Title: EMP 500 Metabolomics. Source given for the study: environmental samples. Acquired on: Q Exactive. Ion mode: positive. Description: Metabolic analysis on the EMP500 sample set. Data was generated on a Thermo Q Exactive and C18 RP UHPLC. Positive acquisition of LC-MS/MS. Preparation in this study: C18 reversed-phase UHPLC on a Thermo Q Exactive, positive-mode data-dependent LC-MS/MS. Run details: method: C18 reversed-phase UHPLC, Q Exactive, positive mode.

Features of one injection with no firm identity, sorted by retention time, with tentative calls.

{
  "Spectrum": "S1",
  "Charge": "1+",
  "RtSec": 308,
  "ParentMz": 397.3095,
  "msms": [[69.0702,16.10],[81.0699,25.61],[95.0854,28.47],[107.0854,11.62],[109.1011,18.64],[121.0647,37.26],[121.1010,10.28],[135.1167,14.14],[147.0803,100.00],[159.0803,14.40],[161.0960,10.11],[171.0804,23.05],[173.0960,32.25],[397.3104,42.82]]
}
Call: C27H41O2+; most likely C27H40O2 as [M+H]+. No structure assigned. Likely class: Steroids and steroid derivatives.
Candidates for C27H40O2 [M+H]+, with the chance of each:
  CC(C)C(=O)CCC(C)C1CCC2C3CCC4=CC(=O)C=CC4(C)C3CCC12C (in silico), p=0.11
  none of these, p=0.89
Peak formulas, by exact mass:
  69.0702: C5H9+
  81.0699: C6H9+
  95.0854: C7H11+
  107.0854: C8H11+
  109.1011: C8H13+
  121.0647: C8H9O+
  121.1010: C9H13+
  135.1167: C10H15+
  147.0803: C10H11O+
  159.0803: C11H11O+
  161.0960: C11H13O+
  171.0804: C12H11O+
  173.0960: C12H13O+
  397.3104: C27H41O2+ (precursor)

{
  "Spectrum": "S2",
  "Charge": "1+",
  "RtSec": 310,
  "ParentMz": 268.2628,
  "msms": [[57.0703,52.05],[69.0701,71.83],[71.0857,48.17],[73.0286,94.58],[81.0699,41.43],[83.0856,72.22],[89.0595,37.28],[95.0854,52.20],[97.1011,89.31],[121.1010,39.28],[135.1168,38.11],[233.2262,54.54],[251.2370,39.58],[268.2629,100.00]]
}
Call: Composition C17H34NO+; not identified further.
Peak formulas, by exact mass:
  57.0703: C4H9+
  69.0701: C5H9+
  71.0857: C5H11+
  81.0699: C6H9+
  83.0856: C6H11+
  95.0854: C7H11+
  97.1011: C7H13+
  121.1010: C9H13+
  135.1168: C10H15+
  233.2262: C17H29+ (H2O + NH3 lost)
  251.2370: C17H31O+ (NH3 lost)
  268.2629: C17H34NO+ (precursor)

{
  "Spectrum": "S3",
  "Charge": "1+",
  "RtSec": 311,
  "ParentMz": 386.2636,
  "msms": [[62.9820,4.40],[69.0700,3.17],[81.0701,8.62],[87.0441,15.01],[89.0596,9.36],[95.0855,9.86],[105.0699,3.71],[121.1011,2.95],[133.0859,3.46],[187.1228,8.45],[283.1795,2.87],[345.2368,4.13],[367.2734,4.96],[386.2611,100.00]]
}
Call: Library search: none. Formula candidates: C19H36N3O5+, score 0.27. Low-mass fragments fit 121.1011 C9H13+, 105.0699 C8H9+, 95.0855 C7H11+, 89.0596 C4H9O2+, 87.0441 C4H7O2+, 81.0701 C6H9+, 69.0700 C5H9+.

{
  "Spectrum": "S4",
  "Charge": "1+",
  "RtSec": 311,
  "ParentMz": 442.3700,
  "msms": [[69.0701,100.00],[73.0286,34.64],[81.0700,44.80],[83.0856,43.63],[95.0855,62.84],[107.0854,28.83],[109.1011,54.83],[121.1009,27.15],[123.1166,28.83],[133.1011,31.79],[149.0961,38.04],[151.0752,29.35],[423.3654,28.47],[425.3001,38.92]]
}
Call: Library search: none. No formula scored well. Low-mass fragments fit 133.1011 C10H13+, 123.1166 C9H15+, 121.1009 C9H13+, 109.1011 C8H13+, 107.0854 C8H11+, 95.0855 C7H11+, 83.0856 C6H11+, 81.0700 C6H9+, 73.0286 C3H5O2+, 69.0701 C5H9+.

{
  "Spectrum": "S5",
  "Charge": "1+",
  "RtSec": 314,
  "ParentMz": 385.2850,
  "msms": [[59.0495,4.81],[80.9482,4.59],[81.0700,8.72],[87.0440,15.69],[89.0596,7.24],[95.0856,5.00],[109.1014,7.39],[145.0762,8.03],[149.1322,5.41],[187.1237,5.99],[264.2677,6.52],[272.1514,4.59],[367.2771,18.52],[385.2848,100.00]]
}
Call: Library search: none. No formula scored well. Low-mass fragments fit 149.1322 C11H17+, 145.0762 C9H9N2+, 109.1014 C8H13+, 95.0856 C7H11+, 89.0596 C4H9O2+, 87.0440 C4H7O2+, 81.0700 C6H9+, 59.0495 C3H7O+.

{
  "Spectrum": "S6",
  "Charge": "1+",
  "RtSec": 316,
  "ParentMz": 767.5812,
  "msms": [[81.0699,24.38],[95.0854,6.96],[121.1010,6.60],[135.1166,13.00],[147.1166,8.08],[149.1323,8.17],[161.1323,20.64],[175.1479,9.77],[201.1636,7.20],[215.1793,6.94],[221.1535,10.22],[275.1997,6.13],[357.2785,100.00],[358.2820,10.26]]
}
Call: [M+H]+ of C48H78O7; a weak lead is CC(CCC(=O)OC1CCC2(C)C(CCC3C2CC(O)C2(C)C(C(C)CCC(=O)O)CCC32)C1)C1CCC2C3CCC4CC(O)CCC4(C)C3CC(O)C12C or something close to it. Likely class: Steroids and steroid derivatives.
Peak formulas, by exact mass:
  81.0699: C6H9+
  95.0854: C7H11+
  121.1010: C9H13+
  135.1166: C10H15+
  147.1166: C11H15+
  149.1323: C11H17+
  161.1323: C12H17+
  175.1479: C13H19+
  201.1636: C15H21+
  215.1793: C16H23+
  221.1535: C14H21O2+
  275.1997: C18H27O2+
  357.2785: C24H37O2+

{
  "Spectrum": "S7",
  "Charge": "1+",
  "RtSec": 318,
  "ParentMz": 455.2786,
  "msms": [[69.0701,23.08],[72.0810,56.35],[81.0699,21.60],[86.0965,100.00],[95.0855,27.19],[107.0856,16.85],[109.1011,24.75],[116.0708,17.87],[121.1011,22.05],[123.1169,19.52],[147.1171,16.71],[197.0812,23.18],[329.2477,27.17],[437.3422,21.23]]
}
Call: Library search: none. No formula scored well. Low-mass fragments fit 147.1171 C11H15+, 123.1169 C9H15+, 121.1011 C9H13+, 116.0708 C5H10NO2+, 109.1011 C8H13+, 107.0856 C8H11+, 95.0855 C7H11+, 86.0965 C5H12N+, 81.0699 C6H9+, 72.0810 C4H10N+, 69.0701 C5H9+.

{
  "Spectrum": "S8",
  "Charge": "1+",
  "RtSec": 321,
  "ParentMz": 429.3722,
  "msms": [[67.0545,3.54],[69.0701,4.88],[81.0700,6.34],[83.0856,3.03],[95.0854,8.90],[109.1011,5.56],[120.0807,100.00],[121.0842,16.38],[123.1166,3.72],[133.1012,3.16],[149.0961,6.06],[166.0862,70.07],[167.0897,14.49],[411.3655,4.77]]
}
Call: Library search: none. No formula scored well. Low-mass fragments fit 120.0807 C8H10N+, 109.1011 C8H13+, 95.0854 C7H11+, 81.0700 C6H9+.

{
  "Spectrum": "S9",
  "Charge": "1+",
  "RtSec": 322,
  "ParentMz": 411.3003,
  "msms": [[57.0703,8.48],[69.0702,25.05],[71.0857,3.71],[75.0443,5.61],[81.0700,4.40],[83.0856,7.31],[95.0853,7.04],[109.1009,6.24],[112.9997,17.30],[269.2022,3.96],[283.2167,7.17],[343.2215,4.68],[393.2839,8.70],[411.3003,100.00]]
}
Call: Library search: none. No formula scored well. Low-mass fragments fit 109.1009 C8H13+, 95.0853 C7H11+, 83.0856 C6H11+, 81.0700 C6H9+, 75.0443 C3H7O2+, 71.0857 C5H11+, 69.0702 C5H9+, 57.0703 C4H9+.

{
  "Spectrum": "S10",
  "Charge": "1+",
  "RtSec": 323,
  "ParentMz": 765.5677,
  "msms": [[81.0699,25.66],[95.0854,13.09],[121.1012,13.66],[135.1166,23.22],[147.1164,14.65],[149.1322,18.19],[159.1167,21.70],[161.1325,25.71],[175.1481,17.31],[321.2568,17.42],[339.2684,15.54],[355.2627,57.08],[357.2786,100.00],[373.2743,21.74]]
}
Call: Tentative composition C48H77O7+. This spectrum alone may not be enough to confirm it.
Candidates, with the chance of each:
  CC(CCC(=O)OC1CCC2(C)C(C1)CC(O)C1C2CCC2(C)C(C(C)CCC(=O)O)CCC12)C1CCC2C3C(=O)CC4CC(O)CCC4(C)C3CCC12C as [M+H]+, p=0.12
  CC(CCC(=O)O)C1CCC2C3C(O)CC4CC(OC(=O)CCC(C)C5CCC6C7C(O)CC8CC(O)CCC8(C)C7CC(O)C56C)CCC4(C)C3CCC12C as [M+H-H2O]+, p=0.04
  none of these, p=0.84
Peak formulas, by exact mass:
  81.0699: C6H9+
  95.0854: C7H11+
  121.1012: C9H13+
  135.1166: C10H15+
  147.1164: C11H15+
  149.1322: C11H17+
  159.1167: C12H15+
  161.1325: C12H17+
  175.1481: C13H19+
  321.2568: C24H33+
  339.2684: C24H35O+
  355.2627: C24H35O2+
  357.2786: C24H37O2+
  373.2743: C24H37O3+

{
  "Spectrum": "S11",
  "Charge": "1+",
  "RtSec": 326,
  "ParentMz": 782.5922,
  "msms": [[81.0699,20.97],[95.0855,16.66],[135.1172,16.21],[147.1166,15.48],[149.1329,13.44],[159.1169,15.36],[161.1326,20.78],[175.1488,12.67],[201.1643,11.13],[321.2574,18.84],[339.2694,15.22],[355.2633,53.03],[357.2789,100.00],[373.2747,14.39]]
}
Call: Tentative composition C48H80NO7+.
Candidates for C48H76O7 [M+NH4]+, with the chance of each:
  CC(CCC(=O)OC1CCC2(C)C(CCC3C2CC(O)C2(C)C(C(C)CCC(=O)O)CCC32)C1)C1CCC2C3CCC4CC(O)CCC4(C)C3CC(=O)C12C, p=0.35
  CC(CCC(=O)OC1CCC2(C)C(C1)CC(O)C1C2CCC2(C)C(C(C)CCC(=O)O)CCC12)C1CCC2C3C(=O)CC4CC(O)CCC4(C)C3CCC12C, p=0.06
  none of these, p=0.59
Peak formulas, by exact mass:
  81.0699: C6H9+
  95.0855: C7H11+
  135.1172: C10H15+
  147.1166: C11H15+
  149.1329: C11H17+
  159.1169: C12H15+
  161.1326: C12H17+
  175.1488: C13H19+
  201.1643: C15H21+
  321.2574: C24H33+
  339.2694: C24H35O+
  355.2633: C24H35O2+
  357.2789: C24H37O2+
  373.2747: C24H37O3+

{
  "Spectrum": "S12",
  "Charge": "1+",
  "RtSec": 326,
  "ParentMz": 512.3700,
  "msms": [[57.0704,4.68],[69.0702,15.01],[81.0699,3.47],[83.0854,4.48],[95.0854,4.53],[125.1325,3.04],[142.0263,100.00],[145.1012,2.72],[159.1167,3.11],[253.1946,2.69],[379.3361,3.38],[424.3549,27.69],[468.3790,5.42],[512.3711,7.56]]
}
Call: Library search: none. Formula candidates: C25H55NO7P+, score 0.30; C32H50NO4+, score 0.11. Low-mass fragments fit 69.0702 C5H9+.

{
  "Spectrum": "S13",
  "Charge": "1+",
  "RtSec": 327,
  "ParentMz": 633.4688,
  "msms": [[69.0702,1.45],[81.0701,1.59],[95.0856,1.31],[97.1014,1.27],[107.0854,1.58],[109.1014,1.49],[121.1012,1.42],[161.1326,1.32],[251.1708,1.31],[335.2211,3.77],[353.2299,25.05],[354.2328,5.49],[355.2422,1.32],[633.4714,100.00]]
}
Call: C36H66NaO7+; most likely C36H66O7 as [M+Na]+. No structure assigned. This scan alone may not settle the call.
Candidates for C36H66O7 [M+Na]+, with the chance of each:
  CCCCCC=CCC(O)C(O)CCCCCCCC(=O)OOC(=O)CCCCCCCC=CCC(O)CCCCCC (in silico), p=0.11
  CCCCCCC(O)CC=CCCCCCCCC(=O)OOOC(=O)CCCCCCCC=CCC(O)CCCCCC, p=0.04
  none of these, p=0.85
Peak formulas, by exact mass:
  69.0702: C5H9+
  81.0701: C6H9+
  95.0856: C7H11+
  97.1014: C7H13+
  107.0854: C8H11+
  109.1014: C8H13+
  121.1012: C9H13+
  161.1326: C12H17+
  633.4714: C36H66NaO7+ (precursor)

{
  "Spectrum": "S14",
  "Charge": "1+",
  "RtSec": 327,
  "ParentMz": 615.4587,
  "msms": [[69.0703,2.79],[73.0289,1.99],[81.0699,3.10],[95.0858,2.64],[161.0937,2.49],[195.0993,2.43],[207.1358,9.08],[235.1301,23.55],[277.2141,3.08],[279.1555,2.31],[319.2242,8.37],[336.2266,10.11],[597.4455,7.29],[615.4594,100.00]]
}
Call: Tentative composition C36H64NaO6+.
Peak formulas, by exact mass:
  69.0703: C5H9+
  73.0289: C3H5O2+
  81.0699: C6H9+
  95.0858: C7H11+
  161.0937: C9H14NaO+
  195.0993: C9H16NaO3+
  207.1358: C11H20NaO2+
  235.1301: C12H20NaO3+
  277.2141: C16H30NaO2+
  279.1555: C14H24NaO4+
  319.2242: C18H32NaO3+
  597.4455: C36H62NaO5+ (H2O lost)
  615.4594: C36H64NaO6+ (precursor)

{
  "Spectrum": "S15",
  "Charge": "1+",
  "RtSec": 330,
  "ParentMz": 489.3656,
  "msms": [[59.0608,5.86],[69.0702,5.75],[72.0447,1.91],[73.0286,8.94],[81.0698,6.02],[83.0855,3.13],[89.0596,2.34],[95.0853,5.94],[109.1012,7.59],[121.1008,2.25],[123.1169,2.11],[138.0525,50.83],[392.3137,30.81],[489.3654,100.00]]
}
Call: C27H50N2NaO4+; most likely C27H50N2O4 as [M+Na]+. No structure assigned. Likely class: Carboxylic acids and derivatives. Another ion of the same compound would help confirm this.
Peak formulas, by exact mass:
  59.0608: C2H7N2+
  69.0702: C5H9+
  73.0286: C3H5O2+
  81.0698: C6H9+
  83.0855: C6H11+
  95.0853: C7H11+
  109.1012: C8H13+
  121.1008: C9H13+
  123.1169: C9H15+
  138.0525: C5H9NNaO2+
  489.3654: C27H50N2NaO4+ (precursor)

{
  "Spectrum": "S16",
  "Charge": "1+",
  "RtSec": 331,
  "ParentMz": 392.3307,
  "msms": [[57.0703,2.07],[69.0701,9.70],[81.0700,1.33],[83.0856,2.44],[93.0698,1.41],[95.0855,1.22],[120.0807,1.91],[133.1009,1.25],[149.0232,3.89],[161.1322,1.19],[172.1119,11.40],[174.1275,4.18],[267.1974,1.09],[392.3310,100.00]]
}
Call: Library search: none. Formula candidates: C28H42N+, score 0.82. Assuming C28H42N+: main product ions: 174.1275 C12H16N+, 172.1119 C12H14N+, 161.1322 C12H17+, 133.1009 C10H13+, 120.0807 C8H10N+, 95.0855 C7H11+, 93.0698 C7H9+, 83.0856 C6H11+, 81.0700 C6H9+, 69.0701 C5H9+, 57.0703 C4H9+.

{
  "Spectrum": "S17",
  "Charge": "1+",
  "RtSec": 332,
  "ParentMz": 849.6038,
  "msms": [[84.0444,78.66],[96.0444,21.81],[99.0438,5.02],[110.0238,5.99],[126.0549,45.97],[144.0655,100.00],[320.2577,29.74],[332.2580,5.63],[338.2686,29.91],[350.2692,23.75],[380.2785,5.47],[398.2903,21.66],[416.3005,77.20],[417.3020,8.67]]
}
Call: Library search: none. No formula scored well. Low-mass fragments fit 144.0655 C6H10NO3+, 110.0238 C5H4NO2+, 84.0444 C4H6NO+.

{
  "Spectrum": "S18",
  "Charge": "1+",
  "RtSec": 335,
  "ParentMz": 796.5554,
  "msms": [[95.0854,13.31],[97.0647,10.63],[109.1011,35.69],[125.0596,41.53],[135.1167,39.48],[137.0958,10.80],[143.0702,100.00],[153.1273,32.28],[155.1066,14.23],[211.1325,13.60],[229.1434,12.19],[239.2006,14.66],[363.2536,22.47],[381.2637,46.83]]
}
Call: C44H78NO11+; most likely C44H74O11 as [M+NH4]+. No structure assigned.
Candidates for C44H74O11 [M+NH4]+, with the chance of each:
  CCC(C(=O)O)C1OC(C(C)C(O)C(C)C(=O)C(CC)C2OC3(C=CC(O)C4(CCC(CC)(C5CCC(O)(CC)C(C)O5)O4)O3)C(C)CC2C)C(C)CC1C, p=0.18
  CCC(C(=O)C(C)C(O)C(C)C1OC(C)(C(CC)C(=O)O)CCC1C)C1OC2(C=CC(OC)C3(CCC(C)(C4CCC(O)(CC)C(C)O4)O3)O2)C(C)CC1C, p=0.08
  CCC(C(=O)O)C1OC(C(C)C(O)C(C)C(=O)C(CC)C2OC3(C=CC(O)C4(CCC(C)(C5CCC(O)(CC)C(C)O5)O4)O3)C(CC)CC2C)C(C)CC1C, p=0.07
  CCC(C(=O)C(C)C(O)C(C)C1OC(C)(C(CC)C(=O)O)CCC1C)C1OC2(OC3(C=CC2OC)CCC(C)(C2CCC(O)(CC)C(C)O2)O3)C(C)CC1C, p=0.07
  CCC1CC(C)C2(C=CC(O)C3(CCC(C)(C4CCC(O)(CC)C(C)O4)O3)O2)OC1C(CC)C(=O)C(C)C(O)C(C)C1OC(C(CC)C(=O)O)C(C)CC1C, p=0.06
  none of these, p=0.54
Peak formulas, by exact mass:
  95.0854: C7H11+
  97.0647: C6H9O+
  109.1011: C8H13+
  125.0596: C7H9O2+
  135.1167: C10H15+
  137.0958: C9H13O+
  143.0702: C7H11O3+
  153.1273: C10H17O+
  155.1066: C9H15O2+
  211.1325: C12H19O3+
  229.1434: C12H21O4+
  239.2006: C15H27O2+
  363.2536: C22H35O4+
  381.2637: C22H37O5+

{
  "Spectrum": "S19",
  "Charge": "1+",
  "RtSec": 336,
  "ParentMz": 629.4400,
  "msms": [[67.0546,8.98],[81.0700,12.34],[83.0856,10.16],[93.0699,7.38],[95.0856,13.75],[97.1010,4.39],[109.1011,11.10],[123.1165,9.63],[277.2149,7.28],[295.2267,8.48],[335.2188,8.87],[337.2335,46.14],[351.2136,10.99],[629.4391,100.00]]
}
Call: Tentative composition C36H62NaO7+. This scan alone may not settle the call.
Peak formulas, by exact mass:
  67.0546: C5H7+
  81.0700: C6H9+
  83.0856: C6H11+
  93.0699: C7H9+
  95.0856: C7H11+
  97.1010: C7H13+
  109.1011: C8H13+
  123.1165: C9H15+
  295.2267: C18H31O3+
  335.2188: C18H32NaO4+
  337.2335: C18H34NaO4+
  351.2136: C18H32NaO5+
  629.4391: C36H62NaO7+ (precursor)

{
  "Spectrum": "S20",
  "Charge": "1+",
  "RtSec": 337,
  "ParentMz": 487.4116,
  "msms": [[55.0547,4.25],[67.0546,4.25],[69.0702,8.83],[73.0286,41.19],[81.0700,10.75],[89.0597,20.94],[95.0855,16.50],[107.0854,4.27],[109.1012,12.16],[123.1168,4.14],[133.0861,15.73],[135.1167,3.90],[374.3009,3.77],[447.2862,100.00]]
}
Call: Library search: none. No formula scored well. Low-mass fragments fit 133.0861 C6H13O3+, 109.1012 C8H13+, 95.0855 C7H11+, 89.0597 C4H9O2+, 81.0700 C6H9+, 73.0286 C3H5O2+, 69.0702 C5H9+.

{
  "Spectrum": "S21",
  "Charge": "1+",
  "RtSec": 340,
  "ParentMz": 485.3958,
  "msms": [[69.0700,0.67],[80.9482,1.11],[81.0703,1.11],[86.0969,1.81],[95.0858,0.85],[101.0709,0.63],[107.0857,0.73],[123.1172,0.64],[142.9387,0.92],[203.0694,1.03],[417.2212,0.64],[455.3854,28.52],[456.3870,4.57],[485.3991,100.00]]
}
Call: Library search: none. Formula candidates: C27H53N2O5+, score 0.14. Mass differences fit CH2O to 455.3854. Low-mass fragments fit 86.0969 C5H12N+.

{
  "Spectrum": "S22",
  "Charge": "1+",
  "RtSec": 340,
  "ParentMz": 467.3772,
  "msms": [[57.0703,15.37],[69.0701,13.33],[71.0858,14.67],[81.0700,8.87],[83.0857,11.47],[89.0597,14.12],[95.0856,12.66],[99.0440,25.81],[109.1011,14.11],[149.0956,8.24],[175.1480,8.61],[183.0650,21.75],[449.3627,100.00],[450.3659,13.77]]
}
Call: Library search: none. No formula scored well. Low-mass fragments fit 109.1011 C8H13+, 95.0856 C7H11+, 89.0597 C4H9O2+, 83.0857 C6H11+, 81.0700 C6H9+, 71.0858 C5H11+, 69.0701 C5H9+, 57.0703 C4H9+.

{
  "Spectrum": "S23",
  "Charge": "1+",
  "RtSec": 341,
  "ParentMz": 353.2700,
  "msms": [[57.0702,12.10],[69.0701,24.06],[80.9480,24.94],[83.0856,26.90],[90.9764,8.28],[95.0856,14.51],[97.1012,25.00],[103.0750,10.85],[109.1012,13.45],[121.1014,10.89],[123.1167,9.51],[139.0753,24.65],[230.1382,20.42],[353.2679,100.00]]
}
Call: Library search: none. No formula scored well. Low-mass fragments fit 123.1167 C9H15+, 121.1014 C9H13+, 109.1012 C8H13+, 97.1012 C7H13+, 95.0856 C7H11+, 83.0856 C6H11+, 69.0701 C5H9+, 57.0702 C4H9+.

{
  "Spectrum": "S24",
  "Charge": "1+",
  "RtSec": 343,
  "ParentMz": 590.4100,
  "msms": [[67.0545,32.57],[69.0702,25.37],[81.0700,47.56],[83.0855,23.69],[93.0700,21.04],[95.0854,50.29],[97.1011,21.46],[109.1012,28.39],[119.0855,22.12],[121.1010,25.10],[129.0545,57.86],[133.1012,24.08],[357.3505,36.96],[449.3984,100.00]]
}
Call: C35H57O7+; most likely C35H56O7 as [M+H]+. No structure assigned. The selected precursor is its M+1 isotope peak.

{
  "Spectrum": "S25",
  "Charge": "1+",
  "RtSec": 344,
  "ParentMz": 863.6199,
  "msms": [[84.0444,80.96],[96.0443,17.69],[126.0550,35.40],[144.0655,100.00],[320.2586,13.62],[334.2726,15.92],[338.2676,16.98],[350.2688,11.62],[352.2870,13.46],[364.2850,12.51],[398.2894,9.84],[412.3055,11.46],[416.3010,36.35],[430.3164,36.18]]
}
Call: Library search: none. No formula scored well. Low-mass fragments fit 144.0655 C6H10NO3+, 84.0444 C4H6NO+.

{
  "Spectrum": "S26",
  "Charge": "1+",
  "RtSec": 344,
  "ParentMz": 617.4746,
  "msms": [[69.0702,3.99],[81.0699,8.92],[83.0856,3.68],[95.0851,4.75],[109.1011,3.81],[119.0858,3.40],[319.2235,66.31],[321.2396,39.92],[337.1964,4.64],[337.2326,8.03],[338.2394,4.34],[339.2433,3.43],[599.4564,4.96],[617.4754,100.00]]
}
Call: Tentative composition C36H66NaO6+.
Peak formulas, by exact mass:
  69.0702: C5H9+
  81.0699: C6H9+
  83.0856: C6H11+
  95.0851: C7H11+
  109.1011: C8H13+
  119.0858: C9H11+
  319.2235: C18H32NaO3+
  321.2396: C18H34NaO3+
  617.4754: C36H66NaO6+ (precursor)

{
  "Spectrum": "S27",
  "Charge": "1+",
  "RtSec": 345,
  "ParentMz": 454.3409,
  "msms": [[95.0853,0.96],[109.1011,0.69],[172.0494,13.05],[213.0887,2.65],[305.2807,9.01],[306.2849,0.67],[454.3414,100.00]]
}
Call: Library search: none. No formula scored well. Low-mass fragments fit 109.1011 C8H13+, 95.0853 C7H11+.

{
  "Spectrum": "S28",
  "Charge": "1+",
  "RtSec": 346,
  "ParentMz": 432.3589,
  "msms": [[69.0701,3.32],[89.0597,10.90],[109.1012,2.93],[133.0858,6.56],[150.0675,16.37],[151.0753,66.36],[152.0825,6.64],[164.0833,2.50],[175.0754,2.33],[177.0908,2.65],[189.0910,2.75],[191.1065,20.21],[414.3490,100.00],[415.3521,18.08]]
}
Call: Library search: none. Formula candidates: C24H51NO3P+, score 0.38; C26H46N3O2+, score 0.20. Mass differences fit H2O to 414.3490. Low-mass fragments fit 89.0597 C4H9O2+.

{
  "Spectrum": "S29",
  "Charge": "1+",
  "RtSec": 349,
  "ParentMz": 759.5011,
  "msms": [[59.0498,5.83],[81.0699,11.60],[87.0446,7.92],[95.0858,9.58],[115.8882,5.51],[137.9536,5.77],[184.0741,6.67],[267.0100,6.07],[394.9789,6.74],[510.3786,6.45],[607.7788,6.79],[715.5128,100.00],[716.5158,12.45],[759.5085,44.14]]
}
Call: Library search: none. No formula scored well. Mass differences fit CO2 to 715.5128. Low-mass fragments fit 95.0858 C7H11+, 87.0446 C4H7O2+, 81.0699 C6H9+, 59.0498 C3H7O+.
